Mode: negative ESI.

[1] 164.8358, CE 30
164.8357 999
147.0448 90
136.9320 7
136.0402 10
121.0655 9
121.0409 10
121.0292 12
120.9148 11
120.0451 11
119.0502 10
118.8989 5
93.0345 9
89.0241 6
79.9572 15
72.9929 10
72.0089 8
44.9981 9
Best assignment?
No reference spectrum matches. No confident formula. RT 2.7 min.

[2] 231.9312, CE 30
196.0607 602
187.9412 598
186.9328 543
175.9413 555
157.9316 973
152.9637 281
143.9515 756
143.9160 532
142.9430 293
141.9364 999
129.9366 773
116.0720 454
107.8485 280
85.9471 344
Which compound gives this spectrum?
Reads as inorganic or metal-containing ion. Confidence 0.80. RT 2.7 min.

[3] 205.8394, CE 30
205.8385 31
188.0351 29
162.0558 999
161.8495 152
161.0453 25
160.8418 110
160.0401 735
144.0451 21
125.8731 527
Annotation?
Reads as inorganic or metal-containing ion. A better scan would help confirm this. Confidence 0.78. The spectrum may be mixed. RT 2.7 min.

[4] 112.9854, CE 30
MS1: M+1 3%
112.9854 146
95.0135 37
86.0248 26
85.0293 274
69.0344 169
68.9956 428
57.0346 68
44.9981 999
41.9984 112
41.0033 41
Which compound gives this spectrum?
C2F3O2-; most likely C2HF3O2 as [M-H]-. No structure assigned. Some main peaks are unassigned, so the spectrum may be mixed. RT 2.7 min.

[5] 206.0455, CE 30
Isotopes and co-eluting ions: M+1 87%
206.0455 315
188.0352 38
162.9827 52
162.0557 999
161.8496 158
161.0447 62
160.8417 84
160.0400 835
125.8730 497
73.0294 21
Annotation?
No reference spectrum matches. No confident formula. Precursor loses CO2 to 162.0557, CH2O2 to 160.0400. RT 2.7 min.

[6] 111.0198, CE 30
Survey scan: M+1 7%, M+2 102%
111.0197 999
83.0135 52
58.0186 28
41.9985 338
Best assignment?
C4H3N2O2-; most likely C4H4N2O2 as [M-H]-. No structure assigned. Confidence 0.78. RT 2.7 min.
Fragment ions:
- 41.9985 CNO- (C3H3NO lost)
- 111.0197 C4H3N2O2- (precursor)

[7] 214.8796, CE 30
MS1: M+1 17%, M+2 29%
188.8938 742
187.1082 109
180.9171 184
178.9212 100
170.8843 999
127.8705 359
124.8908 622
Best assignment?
Reads as inorganic or metal-containing ion. Confidence 0.80. RT 2.7 min.

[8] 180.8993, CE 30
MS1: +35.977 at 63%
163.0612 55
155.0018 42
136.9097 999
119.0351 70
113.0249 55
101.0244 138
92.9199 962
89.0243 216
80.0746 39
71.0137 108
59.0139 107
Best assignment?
Reads as inorganic or metal-containing ion. Confidence 0.80. RT 2.7 min.

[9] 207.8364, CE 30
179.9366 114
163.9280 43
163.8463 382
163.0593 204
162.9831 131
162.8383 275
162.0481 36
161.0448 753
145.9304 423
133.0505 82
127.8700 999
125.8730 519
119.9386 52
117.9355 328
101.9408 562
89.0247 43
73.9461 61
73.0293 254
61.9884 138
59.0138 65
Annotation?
Reads as inorganic or metal-containing ion. Confidence 0.80. The spectrum may be mixed. RT 2.7 min.

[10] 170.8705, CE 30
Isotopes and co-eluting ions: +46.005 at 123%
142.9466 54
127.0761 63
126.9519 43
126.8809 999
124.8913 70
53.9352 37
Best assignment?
Reads as inorganic or metal-containing ion. Confidence 0.80. RT 2.7 min.

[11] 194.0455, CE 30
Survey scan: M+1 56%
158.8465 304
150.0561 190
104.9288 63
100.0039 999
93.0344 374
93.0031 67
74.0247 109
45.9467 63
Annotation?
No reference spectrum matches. No confident formula. Precursor loses CO2 to 150.0561. Fragments with one fitting formula: 100.0039 C3H2NO3-, 93.0344 C6H5O-, 74.0247 C2H4NO2-. RT 2.7 min.

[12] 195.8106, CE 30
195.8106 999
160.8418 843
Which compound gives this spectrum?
Reads as inorganic or metal-containing ion. Confidence 0.80. RT 2.7 min.

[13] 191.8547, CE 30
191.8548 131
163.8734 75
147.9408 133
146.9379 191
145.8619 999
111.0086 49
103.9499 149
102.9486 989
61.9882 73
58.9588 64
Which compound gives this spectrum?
Reads as inorganic or metal-containing ion. Confidence 0.80. RT 2.7 min.

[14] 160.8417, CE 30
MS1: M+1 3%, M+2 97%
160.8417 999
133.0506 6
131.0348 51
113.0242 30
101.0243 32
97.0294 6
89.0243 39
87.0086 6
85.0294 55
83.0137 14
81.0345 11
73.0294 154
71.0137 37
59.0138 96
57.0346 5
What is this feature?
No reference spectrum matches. No confident formula. RT 2.7 min.

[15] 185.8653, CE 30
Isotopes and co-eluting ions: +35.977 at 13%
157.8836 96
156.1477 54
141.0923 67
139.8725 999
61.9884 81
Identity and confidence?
Reads as inorganic or metal-containing ion. Confidence 0.80. RT 2.7 min.

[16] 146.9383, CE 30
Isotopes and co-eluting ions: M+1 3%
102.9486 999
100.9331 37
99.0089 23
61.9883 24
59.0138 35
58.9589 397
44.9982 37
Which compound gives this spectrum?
Likely iron adduct ion: FeC2H3O4-. Confidence 0.97. RT 2.7 min.

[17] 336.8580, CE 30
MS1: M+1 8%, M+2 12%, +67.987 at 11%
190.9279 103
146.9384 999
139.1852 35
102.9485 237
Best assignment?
Reads as inorganic or metal-containing ion. Confidence 0.80. RT 2.7 min.

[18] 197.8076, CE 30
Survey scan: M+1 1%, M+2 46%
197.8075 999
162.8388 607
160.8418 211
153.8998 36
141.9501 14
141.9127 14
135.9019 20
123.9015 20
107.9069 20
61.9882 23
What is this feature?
Reads as inorganic or metal-containing ion. A better scan would help confirm this. Confidence 0.78. RT 2.7 min.

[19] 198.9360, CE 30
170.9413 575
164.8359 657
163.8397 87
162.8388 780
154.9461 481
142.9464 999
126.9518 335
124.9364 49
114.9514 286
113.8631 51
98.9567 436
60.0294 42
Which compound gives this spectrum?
Reads as inorganic or metal-containing ion. Confidence 0.80. RT 2.7 min.

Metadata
Sample origin: Mus musculus
MS platform: Thermo Orbitrap Exploris 120
Preparation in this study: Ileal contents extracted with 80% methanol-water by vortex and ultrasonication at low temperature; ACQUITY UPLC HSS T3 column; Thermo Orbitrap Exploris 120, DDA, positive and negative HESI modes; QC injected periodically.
Extract: 80% methanol-water
Material: ileal contents
Strain: C57BL/6J
Treatment: sodium fluoride (gavage)
Time: 8 weeks
Dose: 24 mg/kg
Dataset: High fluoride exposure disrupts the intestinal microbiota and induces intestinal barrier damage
